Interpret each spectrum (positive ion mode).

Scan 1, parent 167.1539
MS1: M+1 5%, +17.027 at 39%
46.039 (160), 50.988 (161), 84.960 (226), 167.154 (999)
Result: Ion formula probably C10H19N2+. RT 1.1 min. Collision energy 50.

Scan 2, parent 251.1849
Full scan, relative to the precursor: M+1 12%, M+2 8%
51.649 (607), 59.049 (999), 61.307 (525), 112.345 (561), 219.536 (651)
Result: Composition C12H27O5+; not identified further. A better scan would help confirm this. Some main peaks are unassigned, so the spectrum may be mixed. RT 1.1 min. Collision energy 50.

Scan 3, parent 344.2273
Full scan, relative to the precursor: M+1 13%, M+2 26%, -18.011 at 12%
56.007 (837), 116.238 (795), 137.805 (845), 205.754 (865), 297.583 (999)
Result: Ion formula probably C14H34NO8+. A better scan would help confirm this. Some main peaks are unassigned, so the spectrum may be mixed. RT 1.1 min. Collision energy 50.

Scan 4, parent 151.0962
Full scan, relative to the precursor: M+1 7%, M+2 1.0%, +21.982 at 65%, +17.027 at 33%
42.034 (212), 45.033 (999, C2H5O+), 89.060 (230, C4H9O2+ (C2H6O2 lost))
Result: [M+H]+ of C6H14O4; best candidate, uncertain: Triethylene glycol, OCCOCCOCCO. Likely class: Organooxygen compounds. Estimated probability 0.55. RT 1.1 min. Collision energy 50.
Candidates for C6H14O4 [M+H]+, with the chance of each: Triethylene glycol, OCCOCCOCCO, p=0.55; other, p=0.45

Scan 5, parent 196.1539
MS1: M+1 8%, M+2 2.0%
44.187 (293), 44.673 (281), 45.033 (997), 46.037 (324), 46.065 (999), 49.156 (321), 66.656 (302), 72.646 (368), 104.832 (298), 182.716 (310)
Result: Ion formula probably C8H22NO4+. A better scan would help confirm this. Some main peaks are unassigned, so the spectrum may be mixed. RT 1.1 min. Collision energy 50.

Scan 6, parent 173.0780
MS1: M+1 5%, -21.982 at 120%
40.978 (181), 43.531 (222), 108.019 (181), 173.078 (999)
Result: Composition C6H14NaO4+; not identified further. This ion alone may not settle the call. RT 1.1 min. Collision energy 50.

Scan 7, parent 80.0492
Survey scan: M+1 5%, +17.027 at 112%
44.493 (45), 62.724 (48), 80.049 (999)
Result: Ion formula probably C5H6N+. A better scan would help confirm this. RT 1.1 min. Collision energy 50.

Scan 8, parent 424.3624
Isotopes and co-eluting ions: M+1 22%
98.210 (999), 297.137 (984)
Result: Ion formula probably C22H50NO6+. A better scan would help confirm this. Some main peaks are unassigned, so the spectrum may be mixed. RT 1.1 min. Collision energy 50.

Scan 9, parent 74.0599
42.034 (65, C2H4N+ (CH4O lost)), 46.065 (999, C2H8N+ (CO lost)), 57.070 (174), 74.060 (219, C3H8NO+ precursor)
Result: C3H8NO+; most likely C3H7NO as [M+H]+. No structure assigned. Estimated probability 0.83. The spectrum may be mixed. RT 1.1 min. Collision energy 50.
Candidates for C3H7NO [M+H]+, with the chance of each: Dimethylformamide, CN(C)C=O, p=0.38; N-Methylacetamide, CNC(C)=O, p=0.09; 2-methyloxiran-2-amine, CC1(N)CO1, p=0.07; other, p=0.46

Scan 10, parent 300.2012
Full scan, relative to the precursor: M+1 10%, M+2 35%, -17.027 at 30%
89.060 (999, C4H9O2+), 111.614 (432), 228.435 (516)
Result: [M+NH4]+ of C12H26O7; a weak lead is Hexaethylene glycol, OCCOCCOCCOCCOCCOCCO or something close to it. A better scan would help confirm this. Estimated probability 0.60. RT 1.1 min. Collision energy 50.
Candidates for C12H26O7 [M+NH4]+, with the chance of each: Hexaethylene glycol, OCCOCCOCCOCCOCCOCCO, p=0.35; other, p=0.65

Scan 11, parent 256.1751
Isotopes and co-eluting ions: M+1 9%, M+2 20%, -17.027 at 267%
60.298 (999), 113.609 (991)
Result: Composition C10H26NO6+; not identified further. A better scan would help confirm this. Some main peaks are unassigned, so the spectrum may be mixed. RT 1.1 min. Collision energy 50.

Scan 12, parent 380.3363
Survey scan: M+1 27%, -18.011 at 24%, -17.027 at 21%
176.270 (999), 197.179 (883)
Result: Composition C20H46NO5+; not identified further. A better scan would help confirm this. Some main peaks are unassigned, so the spectrum may be mixed. RT 1.1 min. Collision energy 50.

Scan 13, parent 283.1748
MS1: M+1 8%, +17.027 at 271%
59.245 (554), 89.060 (999, C4H9O2+), 104.063 (519, C8H8+•), 105.405 (452)
Result: [M+H]+ of C12H26O7; best candidate, uncertain: Hexaethylene glycol, OCCOCCOCCOCCOCCOCCO. A better scan would help confirm this. Estimated probability 0.57. RT 1.1 min. Collision energy 50.
Candidates for C12H26O7 [M+H]+, with the chance of each: Hexaethylene glycol, OCCOCCOCCOCCOCCOCCO, p=0.57; other, p=0.43

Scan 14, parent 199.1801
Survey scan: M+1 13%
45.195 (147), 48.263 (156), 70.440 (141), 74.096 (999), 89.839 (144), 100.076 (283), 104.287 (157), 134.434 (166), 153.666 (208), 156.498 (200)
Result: C11H23N2O+; most likely C11H22N2O as [M+H]+. No structure assigned. Some main peaks are unassigned, so the spectrum may be mixed. RT 1.1 min. Collision energy 50.

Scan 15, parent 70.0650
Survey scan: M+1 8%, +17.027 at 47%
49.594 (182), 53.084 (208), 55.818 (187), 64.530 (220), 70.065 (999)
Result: Composition C4H8N+; not identified further. May be an in-source fragment. RT 1.1 min. Collision energy 50.

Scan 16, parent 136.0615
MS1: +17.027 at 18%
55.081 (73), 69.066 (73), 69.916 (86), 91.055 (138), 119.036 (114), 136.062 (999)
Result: Ion formula probably C5H6N5+. RT 1.1 min. Collision energy 50.

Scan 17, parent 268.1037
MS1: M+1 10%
92.532 (113), 95.154 (111), 136.062 (999, C5H6N5+), 149.242 (116), 234.915 (113)
Result: Composition C10H14N5O4+; not identified further. A better scan would help confirm this. Estimated probability 0.91. RT 1.1 min. Collision energy 50.
Candidates for C10H13N5O4 [M+H]+, with the chance of each: 2-(hydroxymethyl)-5-(2-imino-1H-purin-9-yl)oxolane-3,4-diol, N=c1nc2c(c[nH]1)ncn2C1OC(CO)C(O)C1O, p=0.13; Adenosine, Nc1ncnc2c1ncn2C1OC(CO)C(O)C1O, p=0.05; 2-(6-aminopurin-9-yl)oxane-3,4,5-triol, Nc1ncnc2c1ncn2C1OCC(O)C(O)C1O, p=0.04; other, p=0.78

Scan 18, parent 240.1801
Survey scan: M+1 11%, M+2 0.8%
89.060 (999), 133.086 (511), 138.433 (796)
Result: Composition C10H26NO5+; not identified further. A better scan would help confirm this. Some main peaks are unassigned, so the spectrum may be mixed. RT 1.1 min. Collision energy 50.

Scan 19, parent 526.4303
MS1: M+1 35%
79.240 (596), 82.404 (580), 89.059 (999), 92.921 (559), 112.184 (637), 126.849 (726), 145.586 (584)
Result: Composition C27H60NO8+; not identified further. A better scan would help confirm this. Some main peaks are unassigned, so the spectrum may be mixed. RT 1.1 min. Collision energy 50.

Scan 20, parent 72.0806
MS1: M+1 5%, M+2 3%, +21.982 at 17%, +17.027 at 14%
42.831 (93), 44.050 (122, C2H6N+ (C2H4 lost)), 54.515 (117), 54.530 (102), 55.054 (325, C4H7+ (NH3 lost)), 57.041 (131), 72.081 (999, C4H10N+ precursor)
Result: C4H10N+; most likely C4H9N as [M+H]+. No structure assigned. Estimated probability 0.83. RT 1.1 min. Collision energy 50.
Candidates for C4H9N [M+H]+, with the chance of each: Pyrrolidine, C1CCNC1, p=0.18; other, p=0.82

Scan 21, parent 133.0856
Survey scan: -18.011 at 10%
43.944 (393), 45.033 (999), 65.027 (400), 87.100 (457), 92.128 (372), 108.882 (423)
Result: C6H13O3+; most likely C6H12O3 as [M+H]+. No structure assigned. Some main peaks are unassigned, so the spectrum may be mixed. RT 1.1 min. Collision energy 50.

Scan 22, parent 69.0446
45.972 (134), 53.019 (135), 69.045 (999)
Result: Composition C3H5N2+; not identified further. May be an in-source fragment. RT 1.1 min. Collision energy 50.

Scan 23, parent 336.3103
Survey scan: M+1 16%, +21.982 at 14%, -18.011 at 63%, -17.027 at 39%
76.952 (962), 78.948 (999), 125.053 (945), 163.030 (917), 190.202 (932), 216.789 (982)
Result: Ion formula probably C18H42NO4+. This ion alone may not settle the call. Some main peaks are unassigned, so the spectrum may be mixed. RT 1.1 min. Collision energy 50.

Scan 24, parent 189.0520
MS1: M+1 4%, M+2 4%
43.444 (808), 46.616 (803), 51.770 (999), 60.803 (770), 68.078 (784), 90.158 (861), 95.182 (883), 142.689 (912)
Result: Composition C6H14KO4+; not identified further. This ion alone may not settle the call. Some main peaks are unassigned, so the spectrum may be mixed. RT 1.1 min. Collision energy 50.

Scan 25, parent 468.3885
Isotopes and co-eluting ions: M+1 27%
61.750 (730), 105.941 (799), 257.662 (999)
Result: Ion formula probably C24H54NO7+. A better scan would help confirm this. Some main peaks are unassigned, so the spectrum may be mixed. RT 1.1 min. Collision energy 50.

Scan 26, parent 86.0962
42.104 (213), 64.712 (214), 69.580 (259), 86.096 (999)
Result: Composition C5H12N+; not identified further. A better scan would help confirm this. RT 1.1 min. Collision energy 50.

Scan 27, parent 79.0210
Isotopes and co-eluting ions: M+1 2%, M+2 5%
42.034 (36), 61.011 (100, C2H5S+ (H2O lost)), 62.018 (26), 62.990 (9, CH3OS+ (CH4 lost)), 63.998 (197), 79.021 (999, C2H7OS+ precursor)
Result: Likely Dimethyl sulfoxide, C[S+](C)[O-] (C2H6OS, [M+H]+). Estimated probability 0.89. RT 1.1 min. Collision energy 50.
Candidates for C2H6OS [M+H]+, with the chance of each: Dimethyl sulfoxide, C[S+](C)[O-], p=0.89; other, p=0.11

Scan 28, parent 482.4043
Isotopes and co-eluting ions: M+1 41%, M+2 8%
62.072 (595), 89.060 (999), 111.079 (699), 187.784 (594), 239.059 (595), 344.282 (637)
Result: Composition C25H56NO7+; not identified further. A better scan would help confirm this. RT 1.1 min. Collision energy 50.

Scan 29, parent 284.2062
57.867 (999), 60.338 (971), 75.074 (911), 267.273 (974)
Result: Ion formula probably C12H30NO6+. A better scan would help confirm this. Some main peaks are unassigned, so the spectrum may be mixed. The spectrum may be mixed. RT 1.1 min. Collision energy 50.

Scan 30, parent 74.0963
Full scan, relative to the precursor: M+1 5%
42.034 (7), 46.065 (104, C2H8N+ (C2H4 lost)), 57.070 (13, C4H9+ (NH3 lost)), 74.096 (999, C4H12N+ precursor)
Result: Composition C4H12N+; not identified further. Likely class: Organonitrogen compounds. May be an in-source fragment. Estimated probability 1.00. RT 1.1 min. Collision energy 50.

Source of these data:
Acquired on: Thermo Orbitrap Exploris 240
This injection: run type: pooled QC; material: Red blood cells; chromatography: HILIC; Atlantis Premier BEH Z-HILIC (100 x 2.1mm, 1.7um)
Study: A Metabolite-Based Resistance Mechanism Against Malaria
